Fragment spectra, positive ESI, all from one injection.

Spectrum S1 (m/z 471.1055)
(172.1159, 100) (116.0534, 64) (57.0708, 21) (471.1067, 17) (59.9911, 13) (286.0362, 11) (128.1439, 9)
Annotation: Probably not a sample metabolite as such: aluminium adduct ion, AlC17H25O12Na+. Estimated probability 0.61. RT 0.0 min.

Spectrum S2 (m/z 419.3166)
(71.0864, 100)(C5H11+) (149.0239, 82)(C8H5O3+) (85.1020, 59)(C6H13+) (57.0708, 52)(C4H9+)
Annotation: Likely formula C26H42O4 ([M+H]+, ion C26H43O4+). Class: Benzene and substituted derivatives. Estimated probability 0.98. RT 0.2 min.
Candidates for C26H42O4 [M+H]+, with the chance of each: Diisononyl phthalate, CC(C)CCCCCCOC(=O)c1ccccc1C(=O)OCCCCCCC(C)C, p=0.30 | Bis(3,5,5-trimethylhexyl) phthalate, CC(CCOC(=O)c1ccccc1C(=O)OCCC(C)CC(C)(C)C)CC(C)(C)C, p=0.05 | bis(2,4-dimethylheptyl) benzene-1,2-dicarboxylate, CCCC(C)CC(C)COC(=O)c1ccccc1C(=O)OCC(C)CC(C)CCC, p=0.03 | something else, p=0.62

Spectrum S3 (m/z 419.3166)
(71.0864, 100)(C5H11+) (149.0238, 81)(C8H5O3+) (85.1020, 57)(C6H13+) (57.0708, 47)(C4H9+)
Annotation: Likely formula C26H42O4 ([M+H]+, ion C26H43O4+). Class: Benzene and substituted derivatives. Estimated probability 0.99. RT 0.2 min.
Candidates for C26H42O4 [M+H]+, with the chance of each: Diisononyl phthalate, CC(C)CCCCCCOC(=O)c1ccccc1C(=O)OCCCCCCC(C)C, p=0.30 | Bis(3,5,5-trimethylhexyl) phthalate, CC(CCOC(=O)c1ccccc1C(=O)OCCC(C)CC(C)(C)C)CC(C)(C)C, p=0.05 | bis(2,4-dimethylheptyl) benzene-1,2-dicarboxylate, CCCC(C)CC(C)COC(=O)c1ccccc1C(=O)OCC(C)CC(C)CCC, p=0.03 | something else, p=0.62

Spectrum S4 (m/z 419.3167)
(71.0864, 100)(C5H11+) (149.0239, 93)(C8H5O3+) (85.1020, 58)(C6H13+) (57.0709, 52)(C4H9+)
Annotation: Likely formula C26H42O4 ([M+H]+, ion C26H43O4+). Class: Benzene and substituted derivatives. Estimated probability 0.99. RT 0.2 min.
Candidates for C26H42O4 [M+H]+, with the chance of each: Diisononyl phthalate, CC(C)CCCCCCOC(=O)c1ccccc1C(=O)OCCCCCCC(C)C, p=0.30 | Bis(3,5,5-trimethylhexyl) phthalate, CC(CCOC(=O)c1ccccc1C(=O)OCCC(C)CC(C)(C)C)CC(C)(C)C, p=0.05 | bis(2,4-dimethylheptyl) benzene-1,2-dicarboxylate, CCCC(C)CC(C)COC(=O)c1ccccc1C(=O)OCC(C)CC(C)CCC, p=0.03 | something else, p=0.62

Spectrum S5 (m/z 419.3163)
(71.0864, 100)(C5H11+) (149.0239, 86)(C8H5O3+) (85.1020, 63)(C6H13+) (57.0709, 57)(C4H9+)
Annotation: Likely formula C26H42O4 ([M+H]+, ion C26H43O4+). Class: Benzene and substituted derivatives. Estimated probability 0.99. RT 0.2 min.
Candidates for C26H42O4 [M+H]+, with the chance of each: Diisononyl phthalate, CC(C)CCCCCCOC(=O)c1ccccc1C(=O)OCCCCCCC(C)C, p=0.30 | Bis(3,5,5-trimethylhexyl) phthalate, CC(CCOC(=O)c1ccccc1C(=O)OCCC(C)CC(C)(C)C)CC(C)(C)C, p=0.05 | bis(2,4-dimethylheptyl) benzene-1,2-dicarboxylate, CCCC(C)CC(C)COC(=O)c1ccccc1C(=O)OCC(C)CC(C)CCC, p=0.03 | something else, p=0.62

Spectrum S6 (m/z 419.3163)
(71.0864, 100)(C5H11+) (149.0239, 86)(C8H5O3+) (85.1021, 54)(C6H13+) (57.0709, 51)(C4H9+) (167.9937, 4)
Annotation: Likely formula C26H42O4 ([M+H]+, ion C26H43O4+). Class: Benzene and substituted derivatives. Estimated probability 0.99. RT 0.2 min.
Candidates for C26H42O4 [M+H]+, with the chance of each: Diisononyl phthalate, CC(C)CCCCCCOC(=O)c1ccccc1C(=O)OCCCCCCC(C)C, p=0.30 | Bis(3,5,5-trimethylhexyl) phthalate, CC(CCOC(=O)c1ccccc1C(=O)OCCC(C)CC(C)(C)C)CC(C)(C)C, p=0.05 | bis(2,4-dimethylheptyl) benzene-1,2-dicarboxylate, CCCC(C)CC(C)COC(=O)c1ccccc1C(=O)OCC(C)CC(C)CCC, p=0.03 | something else, p=0.62

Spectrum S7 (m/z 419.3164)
(71.0864, 100)(C5H11+) (149.0238, 82)(C8H5O3+) (57.0708, 52)(C4H9+) (85.1020, 49)(C6H13+)
Annotation: Likely formula C26H42O4 ([M+H]+, ion C26H43O4+). Class: Benzene and substituted derivatives. Estimated probability 0.99. RT 0.2 min.
Candidates for C26H42O4 [M+H]+, with the chance of each: Diisononyl phthalate, CC(C)CCCCCCOC(=O)c1ccccc1C(=O)OCCCCCCC(C)C, p=0.30 | Bis(3,5,5-trimethylhexyl) phthalate, CC(CCOC(=O)c1ccccc1C(=O)OCCC(C)CC(C)(C)C)CC(C)(C)C, p=0.05 | bis(2,4-dimethylheptyl) benzene-1,2-dicarboxylate, CCCC(C)CC(C)COC(=O)c1ccccc1C(=O)OCC(C)CC(C)CCC, p=0.03 | something else, p=0.62

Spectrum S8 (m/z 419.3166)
(71.0864, 100)(C5H11+) (149.0238, 84)(C8H5O3+) (85.1020, 59)(C6H13+) (57.0708, 51)(C4H9+)
Annotation: Likely formula C26H42O4 ([M+H]+, ion C26H43O4+). Class: Benzene and substituted derivatives. Estimated probability 0.98. RT 0.3 min.
Candidates for C26H42O4 [M+H]+, with the chance of each: Diisononyl phthalate, CC(C)CCCCCCOC(=O)c1ccccc1C(=O)OCCCCCCC(C)C, p=0.30 | Bis(3,5,5-trimethylhexyl) phthalate, CC(CCOC(=O)c1ccccc1C(=O)OCCC(C)CC(C)(C)C)CC(C)(C)C, p=0.05 | bis(2,4-dimethylheptyl) benzene-1,2-dicarboxylate, CCCC(C)CC(C)COC(=O)c1ccccc1C(=O)OCC(C)CC(C)CCC, p=0.03 | something else, p=0.62

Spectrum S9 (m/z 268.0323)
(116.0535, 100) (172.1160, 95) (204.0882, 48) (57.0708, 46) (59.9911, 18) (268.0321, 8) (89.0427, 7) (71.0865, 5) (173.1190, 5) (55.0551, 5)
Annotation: Fragments with one fitting formula: 57.0708 C4H9+. No confident formula. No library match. RT 0.3 min.

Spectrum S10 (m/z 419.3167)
(71.0864, 100)(C5H11+) (149.0238, 80)(C8H5O3+) (85.1020, 64)(C6H13+) (57.0708, 47)(C4H9+)
Annotation: Likely formula C26H42O4 ([M+H]+, ion C26H43O4+). Class: Benzene and substituted derivatives. Estimated probability 0.99. RT 0.3 min.
Candidates for C26H42O4 [M+H]+, with the chance of each: Diisononyl phthalate, CC(C)CCCCCCOC(=O)c1ccccc1C(=O)OCCCCCCC(C)C, p=0.30 | Bis(3,5,5-trimethylhexyl) phthalate, CC(CCOC(=O)c1ccccc1C(=O)OCCC(C)CC(C)(C)C)CC(C)(C)C, p=0.05 | bis(2,4-dimethylheptyl) benzene-1,2-dicarboxylate, CCCC(C)CC(C)COC(=O)c1ccccc1C(=O)OCC(C)CC(C)CCC, p=0.03 | something else, p=0.62

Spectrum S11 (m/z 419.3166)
(71.0864, 100)(C5H11+) (149.0238, 84)(C8H5O3+) (85.1020, 60)(C6H13+) (57.0708, 54)(C4H9+)
Annotation: Likely formula C26H42O4 ([M+H]+, ion C26H43O4+). Class: Benzene and substituted derivatives. Estimated probability 0.98. RT 0.3 min.
Candidates for C26H42O4 [M+H]+, with the chance of each: Diisononyl phthalate, CC(C)CCCCCCOC(=O)c1ccccc1C(=O)OCCCCCCC(C)C, p=0.30 | Bis(3,5,5-trimethylhexyl) phthalate, CC(CCOC(=O)c1ccccc1C(=O)OCCC(C)CC(C)(C)C)CC(C)(C)C, p=0.05 | bis(2,4-dimethylheptyl) benzene-1,2-dicarboxylate, CCCC(C)CC(C)COC(=O)c1ccccc1C(=O)OCC(C)CC(C)CCC, p=0.03 | something else, p=0.62

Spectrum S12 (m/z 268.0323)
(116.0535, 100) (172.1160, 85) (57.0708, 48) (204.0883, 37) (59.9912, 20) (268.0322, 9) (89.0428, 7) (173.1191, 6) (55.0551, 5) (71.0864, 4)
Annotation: Fragments with one fitting formula: 57.0708 C4H9+, 55.0551 C4H7+. No confident formula. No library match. RT 0.3 min.

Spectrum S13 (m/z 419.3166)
(71.0864, 100)(C5H11+) (149.0238, 80)(C8H5O3+) (85.1020, 54)(C6H13+) (57.0708, 48)(C4H9+) (167.9939, 5)
Annotation: Likely formula C26H42O4 ([M+H]+, ion C26H43O4+). Class: Benzene and substituted derivatives. Estimated probability 0.98. RT 0.4 min.
Candidates for C26H42O4 [M+H]+, with the chance of each: Diisononyl phthalate, CC(C)CCCCCCOC(=O)c1ccccc1C(=O)OCCCCCCC(C)C, p=0.30 | Bis(3,5,5-trimethylhexyl) phthalate, CC(CCOC(=O)c1ccccc1C(=O)OCCC(C)CC(C)(C)C)CC(C)(C)C, p=0.05 | bis(2,4-dimethylheptyl) benzene-1,2-dicarboxylate, CCCC(C)CC(C)COC(=O)c1ccccc1C(=O)OCC(C)CC(C)CCC, p=0.03 | something else, p=0.62

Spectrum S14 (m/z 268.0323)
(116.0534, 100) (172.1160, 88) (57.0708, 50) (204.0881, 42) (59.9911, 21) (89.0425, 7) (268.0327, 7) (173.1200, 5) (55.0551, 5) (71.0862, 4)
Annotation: Fragments with one fitting formula: 57.0708 C4H9+, 55.0551 C4H7+. No confident formula. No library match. RT 0.4 min.

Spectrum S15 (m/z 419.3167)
(71.0864, 100)(C5H11+) (149.0238, 84)(C8H5O3+) (85.1020, 61)(C6H13+) (57.0708, 56)(C4H9+)
Annotation: Likely formula C26H42O4 ([M+H]+, ion C26H43O4+). Estimated probability 0.99. RT 0.4 min.
Candidates for C26H42O4 [M+H]+, with the chance of each: Diisononyl phthalate, CC(C)CCCCCCOC(=O)c1ccccc1C(=O)OCCCCCCC(C)C, p=0.30 | Bis(3,5,5-trimethylhexyl) phthalate, CC(CCOC(=O)c1ccccc1C(=O)OCCC(C)CC(C)(C)C)CC(C)(C)C, p=0.05 | bis(2,4-dimethylheptyl) benzene-1,2-dicarboxylate, CCCC(C)CC(C)COC(=O)c1ccccc1C(=O)OCC(C)CC(C)CCC, p=0.03 | something else, p=0.62

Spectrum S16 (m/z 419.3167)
(71.0864, 100)(C5H11+) (149.0239, 83)(C8H5O3+) (85.1020, 55)(C6H13+) (57.0708, 54)(C4H9+)
Annotation: Likely formula C26H42O4 ([M+H]+, ion C26H43O4+). Class: Benzene and substituted derivatives. Estimated probability 0.99. RT 0.4 min.
Candidates for C26H42O4 [M+H]+, with the chance of each: Diisononyl phthalate, CC(C)CCCCCCOC(=O)c1ccccc1C(=O)OCCCCCCC(C)C, p=0.30 | Bis(3,5,5-trimethylhexyl) phthalate, CC(CCOC(=O)c1ccccc1C(=O)OCCC(C)CC(C)(C)C)CC(C)(C)C, p=0.05 | bis(2,4-dimethylheptyl) benzene-1,2-dicarboxylate, CCCC(C)CC(C)COC(=O)c1ccccc1C(=O)OCC(C)CC(C)CCC, p=0.03 | something else, p=0.62

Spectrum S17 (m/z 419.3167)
(71.0864, 100)(C5H11+) (149.0238, 87)(C8H5O3+) (85.1020, 62)(C6H13+) (57.0708, 55)(C4H9+)
Annotation: Likely formula C26H42O4 ([M+H]+, ion C26H43O4+). Class: Benzene and substituted derivatives. Estimated probability 0.99. RT 0.4 min.
Candidates for C26H42O4 [M+H]+, with the chance of each: Diisononyl phthalate, CC(C)CCCCCCOC(=O)c1ccccc1C(=O)OCCCCCCC(C)C, p=0.30 | Bis(3,5,5-trimethylhexyl) phthalate, CC(CCOC(=O)c1ccccc1C(=O)OCCC(C)CC(C)(C)C)CC(C)(C)C, p=0.05 | bis(2,4-dimethylheptyl) benzene-1,2-dicarboxylate, CCCC(C)CC(C)COC(=O)c1ccccc1C(=O)OCC(C)CC(C)CCC, p=0.03 | something else, p=0.62

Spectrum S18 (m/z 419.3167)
(71.0864, 100)(C5H11+) (149.0238, 81)(C8H5O3+) (85.1020, 59)(C6H13+) (57.0708, 47)(C4H9+)
Annotation: Likely formula C26H42O4 ([M+H]+, ion C26H43O4+). Estimated probability 0.99. RT 0.4 min.
Candidates for C26H42O4 [M+H]+, with the chance of each: Diisononyl phthalate, CC(C)CCCCCCOC(=O)c1ccccc1C(=O)OCCCCCCC(C)C, p=0.30 | Bis(3,5,5-trimethylhexyl) phthalate, CC(CCOC(=O)c1ccccc1C(=O)OCCC(C)CC(C)(C)C)CC(C)(C)C, p=0.05 | bis(2,4-dimethylheptyl) benzene-1,2-dicarboxylate, CCCC(C)CC(C)COC(=O)c1ccccc1C(=O)OCC(C)CC(C)CCC, p=0.03 | something else, p=0.62

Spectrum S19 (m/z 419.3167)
(71.0864, 100)(C5H11+) (149.0238, 86)(C8H5O3+) (85.1020, 64)(C6H13+) (57.0708, 56)(C4H9+)
Annotation: Likely formula C26H42O4 ([M+H]+, ion C26H43O4+). Estimated probability 0.98. RT 0.5 min.
Candidates for C26H42O4 [M+H]+, with the chance of each: Diisononyl phthalate, CC(C)CCCCCCOC(=O)c1ccccc1C(=O)OCCCCCCC(C)C, p=0.30 | Bis(3,5,5-trimethylhexyl) phthalate, CC(CCOC(=O)c1ccccc1C(=O)OCCC(C)CC(C)(C)C)CC(C)(C)C, p=0.05 | bis(2,4-dimethylheptyl) benzene-1,2-dicarboxylate, CCCC(C)CC(C)COC(=O)c1ccccc1C(=O)OCC(C)CC(C)CCC, p=0.03 | something else, p=0.62

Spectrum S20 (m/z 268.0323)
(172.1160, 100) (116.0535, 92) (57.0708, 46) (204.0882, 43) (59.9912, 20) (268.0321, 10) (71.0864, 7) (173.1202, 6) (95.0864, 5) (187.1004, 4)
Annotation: Fragments with one fitting formula: 57.0708 C4H9+. No confident formula. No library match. RT 0.5 min.

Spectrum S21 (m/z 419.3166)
(71.0864, 100)(C5H11+) (149.0239, 84)(C8H5O3+) (57.0708, 58)(C4H9+) (85.1020, 52)(C6H13+)
Annotation: Likely formula C26H42O4 ([M+H]+, ion C26H43O4+). Class: Benzene and substituted derivatives. Estimated probability 0.98. RT 0.5 min.
Candidates for C26H42O4 [M+H]+, with the chance of each: Diisononyl phthalate, CC(C)CCCCCCOC(=O)c1ccccc1C(=O)OCCCCCCC(C)C, p=0.30 | Bis(3,5,5-trimethylhexyl) phthalate, CC(CCOC(=O)c1ccccc1C(=O)OCCC(C)CC(C)(C)C)CC(C)(C)C, p=0.05 | bis(2,4-dimethylheptyl) benzene-1,2-dicarboxylate, CCCC(C)CC(C)COC(=O)c1ccccc1C(=O)OCC(C)CC(C)CCC, p=0.03 | something else, p=0.62

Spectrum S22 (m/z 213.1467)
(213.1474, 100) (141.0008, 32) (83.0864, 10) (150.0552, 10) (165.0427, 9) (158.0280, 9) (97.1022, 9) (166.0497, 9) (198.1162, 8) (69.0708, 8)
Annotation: Ion formula probably C10H22NaO3+. Another ion of the same compound would help confirm this. RT 0.5 min.

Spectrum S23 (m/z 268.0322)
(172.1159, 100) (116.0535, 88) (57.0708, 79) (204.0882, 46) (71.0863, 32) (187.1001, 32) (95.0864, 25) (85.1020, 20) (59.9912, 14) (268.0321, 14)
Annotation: Fragments with one fitting formula: 57.0708 C4H9+. No confident formula. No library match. RT 0.5 min.

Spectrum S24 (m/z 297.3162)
(69.0708, 100)(C5H9+) (57.0708, 58)(C4H9+) (83.0863, 50)(C6H11+) (97.1020, 46)(C7H13+) (71.0864, 42)(C5H11+) (85.1020, 33)(C6H13+) (111.1174, 32)(C8H15+ (C12H26O lost)) (232.9286, 19) (84.9605, 11) (125.1330, 9)(C9H17+ (C11H24O lost))
Annotation: Likely formula C20H40O ([M+H]+, ion C20H41O+). Estimated probability 0.78. RT 0.5 min.

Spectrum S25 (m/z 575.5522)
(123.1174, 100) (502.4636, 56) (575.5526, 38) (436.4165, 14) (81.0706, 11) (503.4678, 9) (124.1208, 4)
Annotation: Fragments with one fitting formula: 123.1174 C9H15+, 81.0706 C6H9+. Tentative formulas, best first: C37H71N2O2+ (score 0.34, explains 87%). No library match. RT 0.5 min.

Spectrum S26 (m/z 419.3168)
(71.0864, 100)(C5H11+) (149.0239, 88)(C8H5O3+) (85.1020, 54)(C6H13+) (57.0708, 51)(C4H9+) (383.1831, 7) (411.2158, 5) (392.1891, 5)
Annotation: Likely formula C26H42O4 ([M+H]+, ion C26H43O4+). Class: Benzene and substituted derivatives. Estimated probability 0.97. RT 0.5 min.
Candidates for C26H42O4 [M+H]+, with the chance of each: Diisononyl phthalate, CC(C)CCCCCCOC(=O)c1ccccc1C(=O)OCCCCCCC(C)C, p=0.30 | Bis(3,5,5-trimethylhexyl) phthalate, CC(CCOC(=O)c1ccccc1C(=O)OCCC(C)CC(C)(C)C)CC(C)(C)C, p=0.05 | bis(2,4-dimethylheptyl) benzene-1,2-dicarboxylate, CCCC(C)CC(C)COC(=O)c1ccccc1C(=O)OCC(C)CC(C)CCC, p=0.03 | something else, p=0.62

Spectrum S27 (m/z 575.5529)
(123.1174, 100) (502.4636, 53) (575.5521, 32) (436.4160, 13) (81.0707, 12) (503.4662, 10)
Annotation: Tentative formulas, best first: C37H71N2O2+ (score 0.79, explains 84%). Under C37H71N2O2+: fragment formulas: 502.4636 C33H60NO2+, 436.4160 C28H54NO2+, 123.1174 C9H15+, 81.0707 C6H9+. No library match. RT 0.5 min.

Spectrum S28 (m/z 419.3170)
(71.0864, 100)(C5H11+) (149.0238, 94)(C8H5O3+) (85.1019, 64)(C6H13+) (57.0708, 49)(C4H9+) (392.1893, 6) (383.1842, 5)
Annotation: Likely formula C26H42O4 ([M+H]+, ion C26H43O4+). Class: Benzene and substituted derivatives. Estimated probability 0.98. RT 0.5 min.
Candidates for C26H42O4 [M+H]+, with the chance of each: Diisononyl phthalate, CC(C)CCCCCCOC(=O)c1ccccc1C(=O)OCCCCCCC(C)C, p=0.30 | Bis(3,5,5-trimethylhexyl) phthalate, CC(CCOC(=O)c1ccccc1C(=O)OCCC(C)CC(C)(C)C)CC(C)(C)C, p=0.05 | bis(2,4-dimethylheptyl) benzene-1,2-dicarboxylate, CCCC(C)CC(C)COC(=O)c1ccccc1C(=O)OCC(C)CC(C)CCC, p=0.03 | something else, p=0.62

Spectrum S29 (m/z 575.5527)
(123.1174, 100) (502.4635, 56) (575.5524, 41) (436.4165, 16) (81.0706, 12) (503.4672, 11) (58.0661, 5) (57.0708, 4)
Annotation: Tentative formulas, best first: C37H71N2O2+ (score 0.85, explains 83%). Under C37H71N2O2+: main product ions: 502.4635 C33H60NO2+, 436.4165 C28H54NO2+, 123.1174 C9H15+, 81.0706 C6H9+, 58.0661 C3H8N+, 57.0708 C4H9+. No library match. RT 0.5 min.

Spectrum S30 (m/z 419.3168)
(71.0864, 100)(C5H11+) (149.0238, 92)(C8H5O3+) (85.1020, 55)(C6H13+) (57.0708, 50)(C4H9+)
Annotation: Likely formula C26H42O4 ([M+H]+, ion C26H43O4+). Class: Benzene and substituted derivatives. Estimated probability 0.99. RT 0.5 min.
Candidates for C26H42O4 [M+H]+, with the chance of each: Diisononyl phthalate, CC(C)CCCCCCOC(=O)c1ccccc1C(=O)OCCCCCCC(C)C, p=0.30 | Bis(3,5,5-trimethylhexyl) phthalate, CC(CCOC(=O)c1ccccc1C(=O)OCCC(C)CC(C)(C)C)CC(C)(C)C, p=0.05 | bis(2,4-dimethylheptyl) benzene-1,2-dicarboxylate, CCCC(C)CC(C)COC(=O)c1ccccc1C(=O)OCC(C)CC(C)CCC, p=0.03 | something else, p=0.62

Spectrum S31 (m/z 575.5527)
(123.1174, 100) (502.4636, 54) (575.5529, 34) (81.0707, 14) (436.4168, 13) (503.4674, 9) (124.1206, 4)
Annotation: Tentative formulas, best first: C37H71N2O2+ (score 0.86, explains 82%). Under C37H71N2O2+: assigned ions: 502.4636 C33H60NO2+, 436.4168 C28H54NO2+, 123.1174 C9H15+, 81.0707 C6H9+. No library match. RT 0.6 min.

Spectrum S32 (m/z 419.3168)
(71.0864, 100)(C5H11+) (149.0238, 87)(C8H5O3+) (85.1020, 61)(C6H13+) (57.0708, 52)(C4H9+)
Annotation: Likely formula C26H42O4 ([M+H]+, ion C26H43O4+). Class: Benzene and substituted derivatives. Estimated probability 0.99. RT 0.6 min.
Candidates for C26H42O4 [M+H]+, with the chance of each: Diisononyl phthalate, CC(C)CCCCCCOC(=O)c1ccccc1C(=O)OCCCCCCC(C)C, p=0.30 | Bis(3,5,5-trimethylhexyl) phthalate, CC(CCOC(=O)c1ccccc1C(=O)OCCC(C)CC(C)(C)C)CC(C)(C)C, p=0.05 | bis(2,4-dimethylheptyl) benzene-1,2-dicarboxylate, CCCC(C)CC(C)COC(=O)c1ccccc1C(=O)OCC(C)CC(C)CCC, p=0.03 | something else, p=0.62

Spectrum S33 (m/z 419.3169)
(71.0864, 100)(C5H11+) (149.0238, 85)(C8H5O3+) (85.1020, 55)(C6H13+) (57.0708, 49)(C4H9+)
Annotation: Likely formula C26H42O4 ([M+H]+, ion C26H43O4+). Class: Benzene and substituted derivatives. Estimated probability 0.99. RT 0.6 min.
Candidates for C26H42O4 [M+H]+, with the chance of each: Diisononyl phthalate, CC(C)CCCCCCOC(=O)c1ccccc1C(=O)OCCCCCCC(C)C, p=0.30 | Bis(3,5,5-trimethylhexyl) phthalate, CC(CCOC(=O)c1ccccc1C(=O)OCCC(C)CC(C)(C)C)CC(C)(C)C, p=0.05 | bis(2,4-dimethylheptyl) benzene-1,2-dicarboxylate, CCCC(C)CC(C)COC(=O)c1ccccc1C(=O)OCC(C)CC(C)CCC, p=0.03 | something else, p=0.62

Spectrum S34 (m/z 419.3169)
(149.0238, 100)(C8H5O3+) (71.0864, 96)(C5H11+) (85.1020, 51)(C6H13+) (57.0708, 45)(C4H9+) (150.0275, 4)
Annotation: Likely formula C26H42O4 ([M+H]+, ion C26H43O4+). Estimated probability 0.99. RT 0.6 min.
Candidates for C26H42O4 [M+H]+, with the chance of each: Diisononyl phthalate, CC(C)CCCCCCOC(=O)c1ccccc1C(=O)OCCCCCCC(C)C, p=0.30 | Bis(3,5,5-trimethylhexyl) phthalate, CC(CCOC(=O)c1ccccc1C(=O)OCCC(C)CC(C)(C)C)CC(C)(C)C, p=0.05 | bis(2,4-dimethylheptyl) benzene-1,2-dicarboxylate, CCCC(C)CC(C)COC(=O)c1ccccc1C(=O)OCC(C)CC(C)CCC, p=0.03 | something else, p=0.62

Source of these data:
Source given for the study: environmental samples
Study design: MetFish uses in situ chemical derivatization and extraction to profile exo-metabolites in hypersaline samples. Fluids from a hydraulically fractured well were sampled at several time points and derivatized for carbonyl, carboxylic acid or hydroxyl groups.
Method: hydroxyl derivatization
Dataset: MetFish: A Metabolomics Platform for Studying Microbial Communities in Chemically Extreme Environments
